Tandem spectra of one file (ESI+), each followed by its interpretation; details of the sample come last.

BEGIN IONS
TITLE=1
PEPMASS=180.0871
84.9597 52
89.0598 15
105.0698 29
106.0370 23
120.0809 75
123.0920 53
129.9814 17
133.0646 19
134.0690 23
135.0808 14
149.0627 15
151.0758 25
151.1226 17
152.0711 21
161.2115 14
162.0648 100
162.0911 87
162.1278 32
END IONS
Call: Tentative composition C6H14NO5+. This spectrum alone may not be enough to confirm it. Elutes at 564 s.

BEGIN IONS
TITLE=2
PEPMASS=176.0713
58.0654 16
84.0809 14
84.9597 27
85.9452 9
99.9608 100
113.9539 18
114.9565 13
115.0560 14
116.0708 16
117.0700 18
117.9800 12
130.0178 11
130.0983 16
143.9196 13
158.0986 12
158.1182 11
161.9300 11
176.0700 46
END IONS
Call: Tentative composition C10H10NO2+. This spectrum alone may not be enough to confirm it. Much of the strong signal is not assigned to this ion. Elutes at 584 s.

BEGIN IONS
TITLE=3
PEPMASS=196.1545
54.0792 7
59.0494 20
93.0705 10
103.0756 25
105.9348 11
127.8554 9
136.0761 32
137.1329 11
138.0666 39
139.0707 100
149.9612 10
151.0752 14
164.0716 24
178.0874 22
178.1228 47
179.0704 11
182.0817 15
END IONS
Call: Peaks explained: 103.0756 C5H11O2+, 59.0494 C3H7O+. Ion formula C8H22NO4+; adduct and structure open. Elutes at 571 s.

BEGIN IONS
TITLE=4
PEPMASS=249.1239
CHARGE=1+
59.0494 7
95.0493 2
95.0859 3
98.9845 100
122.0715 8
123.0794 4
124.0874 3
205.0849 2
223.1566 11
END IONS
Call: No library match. No confident formula. Low-mass fragments fit 59.0494 C3H7O+. Elutes at 556 s.

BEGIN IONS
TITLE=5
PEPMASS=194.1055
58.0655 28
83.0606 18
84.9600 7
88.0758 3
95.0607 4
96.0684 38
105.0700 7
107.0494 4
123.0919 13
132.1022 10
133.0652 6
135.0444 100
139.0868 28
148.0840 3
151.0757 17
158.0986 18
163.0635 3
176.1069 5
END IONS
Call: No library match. No confident formula. Low-mass fragments fit 139.0868 C7H11N2O+, 83.0606 C4H7N2+, 58.0655 C3H8N+. Elutes at 616 s.

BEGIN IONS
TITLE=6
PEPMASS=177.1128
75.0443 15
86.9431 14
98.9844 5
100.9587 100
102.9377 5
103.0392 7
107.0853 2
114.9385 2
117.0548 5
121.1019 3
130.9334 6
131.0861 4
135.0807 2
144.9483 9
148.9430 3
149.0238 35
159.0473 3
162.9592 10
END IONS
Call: Tentative composition C8H17O4+. This spectrum alone may not be enough to confirm it. Much of the strong signal is not assigned to this ion. Elutes at 571 s.

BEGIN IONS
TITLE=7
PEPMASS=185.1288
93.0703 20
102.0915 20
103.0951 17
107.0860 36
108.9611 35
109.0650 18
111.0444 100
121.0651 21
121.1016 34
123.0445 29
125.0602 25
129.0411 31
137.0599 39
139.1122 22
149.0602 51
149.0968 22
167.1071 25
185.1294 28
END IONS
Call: Tentative composition C9H17N2O2+. Elutes at 563 s.

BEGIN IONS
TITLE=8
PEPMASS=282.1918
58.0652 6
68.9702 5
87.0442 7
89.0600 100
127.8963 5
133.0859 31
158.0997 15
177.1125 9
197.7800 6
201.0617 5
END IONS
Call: [M+NH4]+ of C12H24O6, probably 18-Crown-6, C1COCCOCCOCCOCCOCCO1. Elutes at 577 s.
Chance of each structure for C12H24O6 [M+NH4]+: 18-Crown-6, C1COCCOCCOCCOCCOCCO1 (0.78); something else (0.22)

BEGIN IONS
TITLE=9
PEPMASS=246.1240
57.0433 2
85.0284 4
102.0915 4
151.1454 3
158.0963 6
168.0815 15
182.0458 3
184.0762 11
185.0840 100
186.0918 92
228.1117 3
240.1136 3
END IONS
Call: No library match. Tentative formulas, best first: C13H16N3O2+ (74% of fragment height). The first would be C13H15N3O2 as [M+H]+. Under C13H16N3O2+: fragments: 186.0918 C12H12NO+, 184.0762 C12H10NO+, 168.0815 C12H10N+, 158.0963 C11H12N+. Elutes at 618 s.

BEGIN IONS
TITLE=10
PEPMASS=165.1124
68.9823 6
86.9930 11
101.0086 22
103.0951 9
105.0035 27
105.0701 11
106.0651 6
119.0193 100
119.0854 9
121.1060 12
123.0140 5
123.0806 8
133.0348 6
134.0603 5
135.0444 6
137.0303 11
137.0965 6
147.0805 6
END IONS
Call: Tentative composition C7H17O4+. This spectrum alone may not be enough to confirm it. Much of the strong signal is not assigned to this ion. Elutes at 579 s.

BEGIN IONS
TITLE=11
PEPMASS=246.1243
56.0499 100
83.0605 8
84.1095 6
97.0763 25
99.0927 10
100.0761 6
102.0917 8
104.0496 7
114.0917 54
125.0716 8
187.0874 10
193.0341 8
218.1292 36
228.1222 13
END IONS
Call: Tentatively Cc1c(N(C)C=O)c(=O)n(-c2ccccc2)n1C (C13H15N3O2, [M+H]+). Elutes at 574 s.
Chance of each structure for C13H15N3O2 [M+H]+: Cc1c(N(C)C=O)c(=O)n(-c2ccccc2)n1C (0.59); CN(C)c1c(C=O)n(C)n(-c2ccccc2)c1=O (0.03); something else (0.38)

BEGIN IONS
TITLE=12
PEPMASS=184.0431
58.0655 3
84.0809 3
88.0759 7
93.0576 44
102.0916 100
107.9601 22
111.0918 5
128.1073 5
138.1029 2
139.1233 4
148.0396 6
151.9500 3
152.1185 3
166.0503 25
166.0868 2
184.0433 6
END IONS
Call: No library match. No confident formula. Elutes at 542 s.

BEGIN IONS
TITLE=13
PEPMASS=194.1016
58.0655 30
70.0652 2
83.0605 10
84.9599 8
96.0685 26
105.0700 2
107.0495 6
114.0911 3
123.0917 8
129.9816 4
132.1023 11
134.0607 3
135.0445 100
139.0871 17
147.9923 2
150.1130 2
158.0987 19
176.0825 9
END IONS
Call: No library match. No confident formula. Low-mass fragments fit 132.1023 C6H14NO2+, 83.0605 C4H7N2+, 58.0655 C3H8N+. Elutes at 546 s.

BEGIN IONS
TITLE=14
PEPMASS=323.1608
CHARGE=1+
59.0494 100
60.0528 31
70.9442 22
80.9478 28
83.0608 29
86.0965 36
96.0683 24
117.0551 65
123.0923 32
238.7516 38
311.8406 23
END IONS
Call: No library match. No confident formula. Low-mass fragments fit 117.0551 C5H9O3+, 86.0965 C5H12N+, 59.0494 C3H7O+. Often a marker: 86.0965 (leucine or isoleucine immonium); isomers are possible. Elutes at 575 s.

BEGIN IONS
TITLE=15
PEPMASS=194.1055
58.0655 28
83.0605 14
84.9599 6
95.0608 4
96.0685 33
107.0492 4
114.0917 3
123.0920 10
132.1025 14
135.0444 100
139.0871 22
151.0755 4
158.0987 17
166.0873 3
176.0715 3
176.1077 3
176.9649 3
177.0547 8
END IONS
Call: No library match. No confident formula. Low-mass fragments fit 139.0871 C7H11N2O+, 83.0605 C4H7N2+, 58.0655 C3H8N+. Elutes at 587 s.

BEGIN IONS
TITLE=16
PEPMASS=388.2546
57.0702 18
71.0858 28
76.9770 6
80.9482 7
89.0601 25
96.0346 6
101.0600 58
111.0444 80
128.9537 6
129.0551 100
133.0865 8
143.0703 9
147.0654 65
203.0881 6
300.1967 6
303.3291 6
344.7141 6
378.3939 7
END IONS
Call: Reads as magnesium adduct ion (MgC18H38NO6+). Elutes at 614 s.

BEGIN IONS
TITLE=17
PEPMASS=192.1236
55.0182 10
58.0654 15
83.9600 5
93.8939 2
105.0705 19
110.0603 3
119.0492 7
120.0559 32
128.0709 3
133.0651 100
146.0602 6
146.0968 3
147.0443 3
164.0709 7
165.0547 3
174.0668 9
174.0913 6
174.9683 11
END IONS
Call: Tentative composition C8H18NO4+. This spectrum alone may not be enough to confirm it. Elutes at 583 s.

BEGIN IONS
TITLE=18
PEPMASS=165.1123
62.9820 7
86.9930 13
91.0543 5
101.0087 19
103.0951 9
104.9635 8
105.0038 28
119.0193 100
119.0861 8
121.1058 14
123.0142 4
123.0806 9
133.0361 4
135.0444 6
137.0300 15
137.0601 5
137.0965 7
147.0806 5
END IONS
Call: Tentative composition C7H17O4+. A better scan would help confirm this. Much of the strong signal is not assigned to this ion. Elutes at 547 s.

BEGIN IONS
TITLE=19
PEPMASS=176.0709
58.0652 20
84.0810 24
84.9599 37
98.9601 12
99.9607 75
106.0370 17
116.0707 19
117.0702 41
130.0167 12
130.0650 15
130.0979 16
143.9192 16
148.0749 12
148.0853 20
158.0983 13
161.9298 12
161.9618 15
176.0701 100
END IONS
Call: Tentative composition C10H10NO2+. This spectrum alone may not be enough to confirm it. Elutes at 611 s.

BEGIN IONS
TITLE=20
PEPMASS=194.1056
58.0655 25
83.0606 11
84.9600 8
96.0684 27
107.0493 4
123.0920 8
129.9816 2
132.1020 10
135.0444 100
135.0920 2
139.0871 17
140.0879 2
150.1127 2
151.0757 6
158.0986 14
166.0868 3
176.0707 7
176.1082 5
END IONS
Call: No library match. No confident formula. Low-mass fragments fit 139.0871 C7H11N2O+, 83.0606 C4H7N2+, 58.0655 C3H8N+. Elutes at 564 s.

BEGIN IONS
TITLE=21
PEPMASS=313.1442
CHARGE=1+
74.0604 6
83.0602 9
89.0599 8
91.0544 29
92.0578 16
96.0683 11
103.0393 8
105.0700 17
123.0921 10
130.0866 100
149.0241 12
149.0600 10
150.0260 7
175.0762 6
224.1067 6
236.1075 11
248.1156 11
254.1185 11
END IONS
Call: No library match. No confident formula. Low-mass fragments fit 130.0866 C6H12NO2+, 105.0700 C8H9+, 91.0544 C7H7+. Often a marker: 91.0544 (benzyl or tropylium); isomers are possible. Elutes at 602 s.

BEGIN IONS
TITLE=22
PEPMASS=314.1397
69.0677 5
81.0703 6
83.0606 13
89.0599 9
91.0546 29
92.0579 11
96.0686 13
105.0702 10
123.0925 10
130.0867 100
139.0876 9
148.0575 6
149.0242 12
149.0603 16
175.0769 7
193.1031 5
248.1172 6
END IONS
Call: Likely formula C18H19NO4 ([M+H]+, ion C18H20NO4+). Elutes at 606 s.

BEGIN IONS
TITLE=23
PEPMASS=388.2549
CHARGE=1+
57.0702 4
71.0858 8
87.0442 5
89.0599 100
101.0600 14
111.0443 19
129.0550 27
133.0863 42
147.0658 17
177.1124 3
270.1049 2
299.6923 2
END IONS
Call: [M+NH4]+ of C16H34O9; probably Octaethylene glycol, OCCOCCOCCOCCOCCOCCOCCOCCO or a near isomer. Likely class: Organooxygen compounds. Elutes at 575 s.
Chance of each structure for C16H34O9 [M+NH4]+: Octaethylene glycol, OCCOCCOCCOCCOCCOCCOCCOCCO (0.44); something else (0.56)

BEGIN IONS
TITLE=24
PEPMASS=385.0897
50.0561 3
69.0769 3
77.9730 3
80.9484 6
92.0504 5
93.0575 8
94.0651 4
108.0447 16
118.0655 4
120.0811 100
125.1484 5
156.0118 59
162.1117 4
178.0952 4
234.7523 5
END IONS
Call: Fragment formulas: 156.0118 C6H6NO2S+, 120.0811 C8H10N+, 108.0447 C6H6NO+. Tentative composition C16H21N2O5S2+. Elutes at 548 s.
Chance of each structure for C16H20N2O5S2 [M+H]+: 4-[2-[2-(4-aminophenyl)sulfonylethoxy]ethylsulfonyl]aniline, Nc1ccc(S(=O)(=O)CCOCCS(=O)(=O)c2ccc(N)cc2)cc1 (0.46); something else (0.54)

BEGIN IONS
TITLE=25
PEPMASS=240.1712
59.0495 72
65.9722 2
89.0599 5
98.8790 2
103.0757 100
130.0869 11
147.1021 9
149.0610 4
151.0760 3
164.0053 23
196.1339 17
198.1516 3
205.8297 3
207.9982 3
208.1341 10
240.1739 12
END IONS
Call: Ion formula C12H22N3O2+; adduct and structure open. A better scan would help confirm this. Elutes at 610 s.

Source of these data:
Instrument: Q Exactive
Preparation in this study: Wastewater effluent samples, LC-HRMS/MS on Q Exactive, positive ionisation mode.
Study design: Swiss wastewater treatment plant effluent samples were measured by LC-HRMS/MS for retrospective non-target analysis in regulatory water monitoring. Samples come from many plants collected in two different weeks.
Material: wastewater effluent
Method: positive mode LC-MS/MS Q Exactive
Title: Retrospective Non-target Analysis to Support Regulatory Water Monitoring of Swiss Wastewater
